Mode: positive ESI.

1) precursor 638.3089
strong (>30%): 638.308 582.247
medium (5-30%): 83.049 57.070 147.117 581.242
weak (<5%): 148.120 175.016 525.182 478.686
Mass differences fit C4H8 to 582.247. Tentative formulas, best first: C32H49NO10P+, score 0.62; C37H45NNaO7+, score 0.25. If right, neutral C32H48NO10P, [M+H]+. Under C32H49NO10P+: fragment formulas: 582.247 C28H41NO10P+, 175.016 C6H8O4P+, 147.117 C11H15+, 83.049 C5H7O+, 57.070 C4H9+. RT = 19.5 min

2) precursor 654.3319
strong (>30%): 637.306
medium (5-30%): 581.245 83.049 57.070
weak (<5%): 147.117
Tentatively CC(C)(C)c1ccc(OP2(=O)OCC3(CO2)COP(=O)(Oc2ccc(C(C)(C)C)cc2C(C)(C)C)OC3)c(C(C)(C)C)c1 (C33H50O8P2, [M+NH4]+). A better scan would help confirm this. RT = 19.5 min.
Peak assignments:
m/z 637.306 C33H51O8P2+
m/z 581.245 C29H43O8P2+
m/z 147.117 C11H15+
m/z 83.049 C5H7O+
m/z 57.070 C4H9+
Candidates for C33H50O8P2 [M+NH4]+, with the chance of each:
0.57 CC(C)(C)c1ccc(OP2(=O)OCC3(CO2)COP(=O)(Oc2ccc(C(C)(C)C)cc2C(C)(C)C)OC3)c(C(C)(C)C)c1
0.43 not listed

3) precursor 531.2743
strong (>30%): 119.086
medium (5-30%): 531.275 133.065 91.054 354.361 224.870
Best ion formula, uncertain: C33H39O6+. Another ion of the same compound would help confirm this. RT = 19.6 min.
Peak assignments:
m/z 531.275 C33H39O6+ precursor
m/z 133.065 C9H9O+
m/z 119.086 C9H11+
m/z 91.054 C7H7+

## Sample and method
Organism: Camellia sinensis
Instrument: Thermo Q-Exactive Focus
Treatment: Kangzhuan brick tea
Material: dark tea leaves
Factory: Sichuan Ya 'an Tea Factory Co. Ltd
Time: 1 years storage
Study: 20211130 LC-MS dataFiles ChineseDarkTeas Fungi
